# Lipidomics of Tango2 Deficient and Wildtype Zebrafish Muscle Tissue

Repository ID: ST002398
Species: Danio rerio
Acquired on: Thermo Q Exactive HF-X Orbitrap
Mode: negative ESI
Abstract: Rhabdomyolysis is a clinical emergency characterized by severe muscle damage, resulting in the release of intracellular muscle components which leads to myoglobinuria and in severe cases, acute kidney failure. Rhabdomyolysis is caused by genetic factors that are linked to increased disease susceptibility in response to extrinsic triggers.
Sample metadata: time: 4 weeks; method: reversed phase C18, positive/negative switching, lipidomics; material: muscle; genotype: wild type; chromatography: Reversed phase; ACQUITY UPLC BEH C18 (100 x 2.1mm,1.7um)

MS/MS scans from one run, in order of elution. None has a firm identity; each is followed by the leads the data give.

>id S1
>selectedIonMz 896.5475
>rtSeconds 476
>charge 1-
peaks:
(68.889, 8)
(75.890, 10)
(78.958, 20)
(143.858, 10)
(168.043, 17) "C4H11NO4P-"
(257.227, 24)
(283.242, 21)
(301.218, 100) "C20H29O2-"
(301.710, 23)
(327.233, 49)
(336.391, 10)
(526.295, 13) "C27H45NO7P-"
(675.576, 11) "C46H75O3-"
(702.592, 20)
(747.176, 11)
END
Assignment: Probably PE 44:11, C49H76NO8P, as [M+CH3COO]-. This ion alone may not settle the call. (p = 0.84)

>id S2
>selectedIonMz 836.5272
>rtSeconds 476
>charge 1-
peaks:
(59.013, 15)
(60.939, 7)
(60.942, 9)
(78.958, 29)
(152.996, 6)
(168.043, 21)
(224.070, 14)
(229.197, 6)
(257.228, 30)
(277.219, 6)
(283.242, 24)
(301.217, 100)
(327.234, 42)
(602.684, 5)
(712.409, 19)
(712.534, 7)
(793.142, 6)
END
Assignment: The ion is C49H75NO8P-.

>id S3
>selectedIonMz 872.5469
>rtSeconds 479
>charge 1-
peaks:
(60.933, 41)
(60.936, 20)
(78.958, 27)
(270.222, 21)
(275.203, 81) "C18H27O2-"
(329.249, 100) "C22H33O2-"
(406.247, 20)
(702.596, 28) "C48H78O3-•"
END
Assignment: Best ion formula, uncertain: C49H79NO10P-. (p = 0.80)

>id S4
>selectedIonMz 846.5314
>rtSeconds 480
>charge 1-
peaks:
(70.958, 20)
(78.958, 31)
(218.965, 48)
(218.989, 46)
(251.201, 40)
(277.218, 100) "C18H29O2-"
(281.078, 19)
(301.218, 90) "C20H29O2-"
(303.233, 42) "C20H31O2-"
(327.233, 25)
END
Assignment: Probably PC 38:8, C46H76NO8P, as [M+HCOO]-. (p = 0.80)

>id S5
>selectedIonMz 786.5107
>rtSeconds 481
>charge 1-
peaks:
(59.013, 25)
(78.958, 31)
(168.043, 24) "C4H11NO4P-"
(218.972, 53) "C6H4O7P-"
(224.070, 18) "C7H15NO5P-"
(251.202, 99) "C16H27O2-"
(257.229, 13) "C19H29-"
(275.203, 17) "C18H27O2-"
(277.217, 100)
(283.243, 14) "C21H31-"
(301.218, 75) "C20H29O2-"
(303.235, 13) "C20H31O2-"
(327.234, 35) "C22H31O2-"
(335.927, 10)
END
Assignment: The ion is C45H73NO8P-. (p = 1.00)

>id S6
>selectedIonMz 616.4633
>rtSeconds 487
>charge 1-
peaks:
(60.925, 9)
(79.956, 5)
(80.964, 5)
(90.119, 3)
(118.095, 3)
(128.831, 3)
(131.831, 3)
(215.024, 48)
(257.093, 3)
(345.211, 6) "C18H33O4S-"
(362.238, 74) "C18H36NO4S-"
(404.245, 16)
(616.462, 100) "C34H66NO6S- (precursor)"
END
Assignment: Best ion formula, uncertain: C34H66NO6S-. (p = 0.55).
Chance of each structure for C34H67NO6S [M-H]-: 0.13 Flavocristamide A, CC(C)CCCCCCCCCC=CC(O)C(CS(=O)(=O)O)NC(=O)CC(O)CCCCCCCCCCCC(C)C; 0.09 CCCCCCCCCCCCCC=CC(O)C(CS(=O)(=O)O)NC(=O)C(O)CCCCCCCCCCCCCC; 0.04 CCCCCCCCCCCC=CC(O)C(CS(=O)(=O)O)NC(=O)C(O)CCCCCCCCCCCCCCCC; 0.74 none of these

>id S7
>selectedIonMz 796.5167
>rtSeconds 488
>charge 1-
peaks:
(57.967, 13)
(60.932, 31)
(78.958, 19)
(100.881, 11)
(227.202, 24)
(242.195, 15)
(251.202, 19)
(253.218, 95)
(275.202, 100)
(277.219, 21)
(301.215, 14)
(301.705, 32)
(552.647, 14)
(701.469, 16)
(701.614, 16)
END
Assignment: Best ion formula, uncertain: C43H75NO10P-. A better scan would help confirm this.

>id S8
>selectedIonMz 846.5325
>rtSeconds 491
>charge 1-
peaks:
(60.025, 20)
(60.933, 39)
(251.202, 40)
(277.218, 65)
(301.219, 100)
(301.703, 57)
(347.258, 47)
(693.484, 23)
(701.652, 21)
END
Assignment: Best ion formula, uncertain: C47H77NO10P-. A better scan would help confirm this.

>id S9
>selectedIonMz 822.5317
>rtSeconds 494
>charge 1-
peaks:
(60.934, 39)
(78.958, 21)
(168.042, 17)
(178.830, 19)
(275.202, 86) "C18H27O2-"
(277.218, 100) "C18H29O2-"
(279.233, 100) "C18H31O2-"
(282.740, 15)
(285.184, 15) "C12H30O5P-"
(389.370, 18)
(400.961, 16)
(444.826, 15)
(702.076, 23)
(762.519, 15)
END
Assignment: Ion C45H77NO10P-, likely [M+HCOO]- of C44H76NO8P; structure open. Likely class: Glycerophospholipids. (p = 0.88)

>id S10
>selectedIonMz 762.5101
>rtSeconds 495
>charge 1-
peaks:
(60.936, 17)
(61.987, 7)
(78.958, 13)
(168.043, 15) "C8H8O4-•"
(200.962, 6)
(224.069, 8)
(231.213, 8) "C17H27-"
(253.218, 10) "C16H29O2-"
(275.203, 79) "C18H27O2-"
(277.218, 100) "C18H29O2-"
(279.233, 99) "C18H31O2-"
(282.187, 7) "C19H24NO-"
(301.704, 15)
(357.975, 6)
(443.388, 6)
(702.463, 11)
(744.142, 6)
END
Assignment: Probably PE 38:6, C43H74NO8P, as [M-H]-. A better scan would help confirm this. (p = 0.80)

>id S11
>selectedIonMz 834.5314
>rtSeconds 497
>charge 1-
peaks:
(60.931, 48)
(78.958, 48)
(239.202, 100) "C15H27O2-"
(260.317, 22)
(265.219, 28) "C17H29O2-"
(283.267, 25) "C18H35O2-"
(292.232, 22)
(301.220, 44) "C20H29O2-"
(318.129, 23)
(325.311, 21) "C21H41O2-"
(327.235, 62) "C22H31O2-"
(702.672, 35)
END
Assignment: Best ion formula, uncertain: C46H77NO10P-. (p = 0.71)

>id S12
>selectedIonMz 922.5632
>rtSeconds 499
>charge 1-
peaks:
(78.958, 23)
(168.043, 12) "C4H11NO4P-"
(224.069, 11)
(283.242, 55)
(301.704, 41)
(327.233, 100)
(552.312, 11)
(681.999, 11)
(704.407, 21) "C39H61O9P-•"
END
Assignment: Probably PC 44:12, C52H80NO8P, as [M+HCOO]-. (p = 0.84)

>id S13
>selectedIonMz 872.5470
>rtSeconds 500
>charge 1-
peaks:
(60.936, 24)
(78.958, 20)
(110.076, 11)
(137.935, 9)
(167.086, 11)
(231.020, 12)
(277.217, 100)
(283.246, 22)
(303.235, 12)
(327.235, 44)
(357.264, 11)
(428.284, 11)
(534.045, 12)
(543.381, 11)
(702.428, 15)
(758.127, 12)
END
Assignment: The ion is C49H79NO10P-. This ion alone may not settle the call.

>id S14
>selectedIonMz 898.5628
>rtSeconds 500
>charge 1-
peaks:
(105.056, 11) "C4H9O3-"
(149.146, 11)
(229.967, 12)
(257.228, 22) "C19H29-"
(301.218, 100) "C20H29O2-"
(329.251, 91) "C22H33O2-"
END
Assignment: Best ion formula, uncertain: C51H81NO10P-. This ion alone may not settle the call. (p = 0.72)

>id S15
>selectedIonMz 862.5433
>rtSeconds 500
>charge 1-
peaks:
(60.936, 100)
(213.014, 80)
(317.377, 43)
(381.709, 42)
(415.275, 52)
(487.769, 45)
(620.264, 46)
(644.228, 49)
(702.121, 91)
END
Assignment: Best ion formula, uncertain: C51H77NO8P-. This ion alone may not settle the call. Much of the strong signal is not assigned to this ion. The spectrum may be mixed.
